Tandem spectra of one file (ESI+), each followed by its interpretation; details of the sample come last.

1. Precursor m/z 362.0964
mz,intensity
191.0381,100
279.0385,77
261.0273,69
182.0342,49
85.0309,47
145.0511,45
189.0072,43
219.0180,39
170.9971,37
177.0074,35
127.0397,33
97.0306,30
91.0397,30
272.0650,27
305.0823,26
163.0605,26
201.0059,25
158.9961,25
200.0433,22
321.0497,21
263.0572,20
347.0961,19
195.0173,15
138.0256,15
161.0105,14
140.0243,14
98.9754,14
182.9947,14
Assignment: Losses from the precursor: C6H10O5 to 200.0433, C6H12O6 to 182.0342. Small ions: 127.0397 C6H7O3+, 91.0397 C3H7O3+. It comes off at 0.4 min.

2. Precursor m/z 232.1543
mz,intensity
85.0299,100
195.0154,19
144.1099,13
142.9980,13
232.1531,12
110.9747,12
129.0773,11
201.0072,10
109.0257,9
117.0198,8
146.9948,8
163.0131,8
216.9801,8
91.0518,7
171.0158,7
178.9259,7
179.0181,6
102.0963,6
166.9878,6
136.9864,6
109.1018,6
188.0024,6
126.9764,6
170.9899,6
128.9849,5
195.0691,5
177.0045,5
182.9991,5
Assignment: Ion formula C11H22NO4+; adduct and structure open. A better scan would help confirm this. It comes off at 0.7 min.

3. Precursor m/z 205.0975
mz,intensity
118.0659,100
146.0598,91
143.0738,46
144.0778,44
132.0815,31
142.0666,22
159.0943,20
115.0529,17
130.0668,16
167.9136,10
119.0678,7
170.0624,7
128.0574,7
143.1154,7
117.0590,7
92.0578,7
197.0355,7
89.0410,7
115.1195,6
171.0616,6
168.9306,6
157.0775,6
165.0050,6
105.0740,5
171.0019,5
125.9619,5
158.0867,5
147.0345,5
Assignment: C11H13N2O2+; most likely C11H12N2O2 as [M+H]+. No structure assigned. A better scan would help confirm this. (p = 0.92). It comes off at 0.9 min.
Candidates for C11H12N2O2 [M+H]+, with the chance of each: 0.30 Tryptophan, NC(Cc1c[nH]c2ccccc12)C(=O)O; 0.70 something else
Assigned peaks: 118.0659 C8H8N+ loss of C3H5NO2; 130.0668 C9H8N+ loss of C2H5NO2; 132.0815 C9H10N+ loss of C2H3NO2; 142.0666 C10H8N+ loss of CH5NO2; 143.0738 C10H9N+•; 146.0598 C9H8NO+ loss of C2H5NO; 157.0775 C10H9N2+ loss of CH4O2

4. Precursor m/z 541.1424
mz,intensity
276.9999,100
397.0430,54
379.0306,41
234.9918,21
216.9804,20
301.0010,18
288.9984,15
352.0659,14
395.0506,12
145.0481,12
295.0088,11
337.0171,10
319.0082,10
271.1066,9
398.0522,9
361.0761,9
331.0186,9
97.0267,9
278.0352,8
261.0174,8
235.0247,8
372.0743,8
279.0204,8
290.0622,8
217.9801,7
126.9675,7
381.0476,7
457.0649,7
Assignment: Ion formula probably C22H29N4O8S2+. Another ion of the same compound would help confirm this. (p = 0.55). It comes off at 0.5 min.
Assigned peaks: 126.9675 C5H3S2+; 216.9804 C7H5O6S+; 217.9801 C3H8NO6S2+; 234.9918 C7H7O7S+; 261.0174 C12H9N2OS2+; 271.1066 C11H19N4S2+; 301.0010 C15H9O3S2+; 331.0186 C10H11N4O5S2+; 337.0171 C10H13N2O7S2+; 381.0476 C17H17O6S2+; 395.0506 C15H15N4O5S2+; 397.0430 C17H17O7S2+; 398.0522 C20H16NO4S2+; 457.0649 C20H17N4O5S2+ loss of C2H12O3

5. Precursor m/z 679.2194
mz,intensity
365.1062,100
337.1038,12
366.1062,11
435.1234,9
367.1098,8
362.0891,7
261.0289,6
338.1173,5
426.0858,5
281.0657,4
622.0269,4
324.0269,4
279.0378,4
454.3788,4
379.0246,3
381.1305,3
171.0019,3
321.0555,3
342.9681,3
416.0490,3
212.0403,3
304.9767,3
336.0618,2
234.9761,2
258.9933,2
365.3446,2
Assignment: Tentative formulas, best first: C27H39N2O18+ (score 0.67, explains 92%). If C27H39N2O18+: assigned ions: 366.1062 C13H20NO11+, 365.1062 C9H21N2O13+, 362.0891 C17H16NO8+, 281.0657 C13H13O7+. It comes off at 0.8 min.

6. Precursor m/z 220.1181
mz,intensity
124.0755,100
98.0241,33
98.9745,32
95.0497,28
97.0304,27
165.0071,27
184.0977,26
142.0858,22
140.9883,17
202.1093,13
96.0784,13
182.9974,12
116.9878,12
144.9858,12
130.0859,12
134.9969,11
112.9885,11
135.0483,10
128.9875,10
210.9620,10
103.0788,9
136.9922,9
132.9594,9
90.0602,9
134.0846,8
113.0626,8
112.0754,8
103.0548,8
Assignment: Tentatively pantothenic acid, CC(C)(CO)C(O)C(=O)NCCC(=O)O (C9H17NO5, [M+H]+). It comes off at 0.6 min.

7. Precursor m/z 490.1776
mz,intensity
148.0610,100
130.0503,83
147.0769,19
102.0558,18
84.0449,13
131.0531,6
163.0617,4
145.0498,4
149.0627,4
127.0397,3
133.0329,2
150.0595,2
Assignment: Probably not a sample metabolite as such: magnesium adduct ion, MgC17H30N4O11+. (p = 0.56). It comes off at 0.3 min.

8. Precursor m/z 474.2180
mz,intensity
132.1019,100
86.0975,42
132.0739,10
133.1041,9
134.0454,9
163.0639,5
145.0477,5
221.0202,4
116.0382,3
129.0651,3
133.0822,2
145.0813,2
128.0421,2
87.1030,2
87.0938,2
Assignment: Ion formula probably C18H36NO13+. Another ion of the same compound would help confirm this. (p = 0.52). It comes off at 0.4 min.
Assigned peaks: 86.0975 C5H12N+; 132.1019 C6H14NO2+; 134.0454 C4H8NO4+

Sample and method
Species: Homo sapiens
Mass spectrometer: maXis
Clinical group: healthy
Extract: methanol-water (4:1)
Method: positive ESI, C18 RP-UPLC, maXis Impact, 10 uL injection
Material: breast milk
Tags: breast milk, GNPS, SEED CMI
Accession: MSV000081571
